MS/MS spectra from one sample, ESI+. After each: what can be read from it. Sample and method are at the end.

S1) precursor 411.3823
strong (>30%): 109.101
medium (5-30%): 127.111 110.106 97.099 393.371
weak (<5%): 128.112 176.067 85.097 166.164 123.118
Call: Likely formula C26H50O3 ([M+H]+, ion C26H51O3+). A better scan would help confirm this. Confidence 0.76. tR 8.3 min.
Ranked candidates for C26H50O3 [M+H]+: 4-(oxolan-2-yl)butan-2-yl octadecanoate, CCCCCCCCCCCCCCCCCC(=O)OC(C)CCC1CCCO1 (0.13); octyl (Z,12R)-12-hydroxyoctadec-9-enoate, CCCCCCCCOC(=O)CCCCCCCC=CCC(O)CCCCCC (0.03); not listed (0.84)
Peaks: 393.371: C26H49O2+ (loss of H2O); 127.111: C8H15O+; 109.101: C8H13+

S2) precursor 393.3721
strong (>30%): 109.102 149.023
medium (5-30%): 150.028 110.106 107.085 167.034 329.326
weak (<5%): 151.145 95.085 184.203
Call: Tentative composition C26H49O2+. A better scan would help confirm this. Confidence 0.89. tR 8.3 min.
Peaks: 109.102: C8H13+; 107.085: C8H11+; 95.085: C7H11+

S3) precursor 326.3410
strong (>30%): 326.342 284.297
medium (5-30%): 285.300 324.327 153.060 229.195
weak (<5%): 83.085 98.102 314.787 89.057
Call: Ion formula C21H44NO+; adduct and structure open. A better scan would help confirm this. tR 8.4 min.

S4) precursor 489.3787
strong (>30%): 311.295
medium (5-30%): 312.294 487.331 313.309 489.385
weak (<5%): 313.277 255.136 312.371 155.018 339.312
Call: Tentative composition C27H53O7+. A better scan would help confirm this. Confidence 0.88. tR 8.4 min.
Peaks: 313.309: C20H41O2+; 311.295: C20H39O2+; 155.018: C3H7O7+

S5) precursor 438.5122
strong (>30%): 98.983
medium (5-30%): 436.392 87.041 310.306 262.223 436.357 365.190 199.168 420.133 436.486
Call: Reads as inorganic or metal-containing ion. A better scan would help confirm this. Confidence 0.59. tR 8.5 min.

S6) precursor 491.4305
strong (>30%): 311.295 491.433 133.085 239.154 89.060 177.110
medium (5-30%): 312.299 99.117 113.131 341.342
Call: Ion formula C28H59O6+; adduct and structure open. A better scan would help confirm this. tR 8.5 min.

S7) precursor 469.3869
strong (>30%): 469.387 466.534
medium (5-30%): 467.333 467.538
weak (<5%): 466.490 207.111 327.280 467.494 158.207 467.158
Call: Tentative composition C26H54NaO5+. This ion alone may not settle the call. tR 8.5 min.

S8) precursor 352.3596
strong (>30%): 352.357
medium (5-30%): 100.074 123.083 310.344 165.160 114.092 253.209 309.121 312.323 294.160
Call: Tentative composition C23H46NO+. A better scan would help confirm this. tR 8.5 min.

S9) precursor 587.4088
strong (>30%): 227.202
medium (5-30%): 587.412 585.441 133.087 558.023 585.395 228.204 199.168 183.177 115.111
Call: Unassigned. tR 8.5 min.

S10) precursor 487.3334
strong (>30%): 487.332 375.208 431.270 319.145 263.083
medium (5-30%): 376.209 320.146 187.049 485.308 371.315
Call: Tentative composition C30H48O3P+. A better scan would help confirm this. Confidence 0.78. tR 8.6 min.
Peaks: 487.332: C30H48O3P+ (precursor); 431.270: C26H40O3P+ (loss of C4H8); 375.208: C22H32O3P+; 319.145: C18H24O3P+; 263.083: C14H16O3P+

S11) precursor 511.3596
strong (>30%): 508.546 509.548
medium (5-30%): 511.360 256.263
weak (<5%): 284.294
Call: Tentative composition C27H52NaO7+. This ion alone may not settle the call. Some main peaks are unassigned, so the spectrum may be mixed. tR 8.6 min.

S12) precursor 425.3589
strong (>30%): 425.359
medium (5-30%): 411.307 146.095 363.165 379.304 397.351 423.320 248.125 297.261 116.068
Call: Tentative composition C24H50NaO4+. This ion alone may not settle the call. tR 8.6 min.

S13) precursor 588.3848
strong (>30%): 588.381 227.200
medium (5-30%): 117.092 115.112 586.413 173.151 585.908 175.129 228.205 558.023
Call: Small ions: 115.112 C7H15O+. tR 8.6 min.

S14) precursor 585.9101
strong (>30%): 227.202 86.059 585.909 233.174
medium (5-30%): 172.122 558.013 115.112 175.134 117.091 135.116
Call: Small ions: 135.116 C10H15+, 117.091 C6H13O2+, 115.112 C7H15O+, 86.059 C4H8NO+. tR 8.6 min.

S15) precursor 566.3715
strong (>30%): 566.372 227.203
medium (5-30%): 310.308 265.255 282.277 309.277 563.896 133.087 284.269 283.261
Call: No annotation. tR 8.6 min.

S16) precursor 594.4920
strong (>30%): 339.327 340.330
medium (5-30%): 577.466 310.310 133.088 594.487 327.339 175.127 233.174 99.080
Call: Precursor loses NH3 to 577.466. tR 8.6 min.

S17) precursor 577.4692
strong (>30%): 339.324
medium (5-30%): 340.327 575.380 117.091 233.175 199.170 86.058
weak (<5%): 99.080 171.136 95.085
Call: Likely formula C32H64O8 ([M+H]+, ion C32H65O8+). Confidence 0.85. tR 8.6 min.
Ranked candidates for C32H64O8 [M+H]+: CCCCCCCCCCCCCCCCCC(=O)OCCCCOCCOCCOCCOCCOCCO (0.11); CCCCCCCCCCCCCCCCCCCC(=O)OCCOCCOCCOCCOCCOCCO (in silico) (0.10); not listed (0.79)
Peaks: 339.324: C22H43O2+; 233.175: C12H25O4+; 199.170: C12H23O2+; 117.091: C6H13O2+; 99.080: C6H11O+

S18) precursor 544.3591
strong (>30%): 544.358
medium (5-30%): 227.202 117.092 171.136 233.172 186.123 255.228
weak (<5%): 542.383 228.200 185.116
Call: No annotation. tR 8.6 min.

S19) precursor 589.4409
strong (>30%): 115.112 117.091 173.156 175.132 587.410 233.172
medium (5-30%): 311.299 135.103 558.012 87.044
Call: Small ions: 117.091 C6H13O2+, 115.112 C7H15O+, 87.044 C4H7O2+. tR 8.6 min.

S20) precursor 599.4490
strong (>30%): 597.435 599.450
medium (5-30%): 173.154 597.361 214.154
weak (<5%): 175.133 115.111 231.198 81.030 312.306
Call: Tentative composition C32H64NaO8+. This ion alone may not settle the call. tR 8.7 min.

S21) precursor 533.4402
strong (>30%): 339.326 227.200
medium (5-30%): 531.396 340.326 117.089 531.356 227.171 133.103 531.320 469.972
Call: Tentative composition C30H61O7+. Confidence 0.54. tR 8.7 min.
Peaks: 339.326: C22H43O2+; 227.200: C14H27O2+

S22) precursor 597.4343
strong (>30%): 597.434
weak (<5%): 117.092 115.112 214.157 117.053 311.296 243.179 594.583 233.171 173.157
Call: Tentative composition C32H62NaO8+. This ion alone may not settle the call. tR 8.7 min.

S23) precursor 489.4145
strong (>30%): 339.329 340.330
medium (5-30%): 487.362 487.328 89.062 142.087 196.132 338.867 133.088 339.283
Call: Tentative composition C28H57O6+. A better scan would help confirm this. tR 8.7 min.

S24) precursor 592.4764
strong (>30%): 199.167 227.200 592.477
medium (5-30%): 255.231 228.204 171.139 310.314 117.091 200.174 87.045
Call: Tentative composition C32H66NO8+. This ion alone may not settle the call. tR 8.7 min.

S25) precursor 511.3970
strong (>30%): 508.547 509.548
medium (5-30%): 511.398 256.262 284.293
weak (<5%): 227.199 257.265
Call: Tentative composition C28H56NaO6+. A better scan would help confirm this. Some main peaks are unassigned, so the spectrum may be mixed. tR 8.7 min.

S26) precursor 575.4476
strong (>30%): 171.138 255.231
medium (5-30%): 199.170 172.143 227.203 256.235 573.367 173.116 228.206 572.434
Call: Tentative composition C32H63O8+. A better scan would help confirm this. Confidence 0.81. tR 8.7 min.
Peaks: 255.231: C16H31O2+; 199.170: C12H23O2+; 173.116: C9H17O3+; 171.138: C10H19O2+

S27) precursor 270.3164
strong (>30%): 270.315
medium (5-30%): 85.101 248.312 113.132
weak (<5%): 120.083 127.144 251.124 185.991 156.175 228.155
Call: Ion formula C18H40N+; adduct and structure open. tR 8.7 min.

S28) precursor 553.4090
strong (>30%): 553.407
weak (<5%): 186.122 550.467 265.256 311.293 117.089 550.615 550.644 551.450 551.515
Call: Tentative composition C30H58NaO7+. A better scan would help confirm this. tR 8.7 min.

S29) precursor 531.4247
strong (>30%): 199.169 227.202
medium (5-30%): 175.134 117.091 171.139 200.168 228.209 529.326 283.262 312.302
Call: Tentative composition C30H59O7+. A better scan would help confirm this. Confidence 0.88. tR 8.7 min.
Peaks: 283.262: C18H35O2+; 199.169: C12H23O2+; 117.091: C6H13O2+

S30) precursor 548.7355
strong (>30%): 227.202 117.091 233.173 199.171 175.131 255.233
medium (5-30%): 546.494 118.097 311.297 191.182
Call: Small ions: 117.091 C6H13O2+. tR 8.8 min.

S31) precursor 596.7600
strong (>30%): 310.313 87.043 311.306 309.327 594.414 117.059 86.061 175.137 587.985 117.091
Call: Small ions: 117.091 C6H13O2+, 87.043 C4H7O2+, 86.061 C4H8NO+. tR 8.8 min.

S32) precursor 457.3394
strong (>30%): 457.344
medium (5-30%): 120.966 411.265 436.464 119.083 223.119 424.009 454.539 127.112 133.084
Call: Tentative composition C28H45N2O3+. A better scan would help confirm this. tR 8.8 min.

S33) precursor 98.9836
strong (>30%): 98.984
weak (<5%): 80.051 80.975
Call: Tentative composition CH4ClO3+. A better scan would help confirm this. tR 8.9 min.

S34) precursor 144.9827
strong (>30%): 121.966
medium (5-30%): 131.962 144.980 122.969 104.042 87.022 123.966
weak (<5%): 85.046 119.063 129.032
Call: Reads as inorganic or metal-containing ion. Confidence 0.80. tR 8.9 min.

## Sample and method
Species: Homo sapiens
Mass spectrometer: maXis impact HD
This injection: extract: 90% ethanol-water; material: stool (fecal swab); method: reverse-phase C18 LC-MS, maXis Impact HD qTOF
Study: American Gut Phase 1 - Metabolomics
Accession: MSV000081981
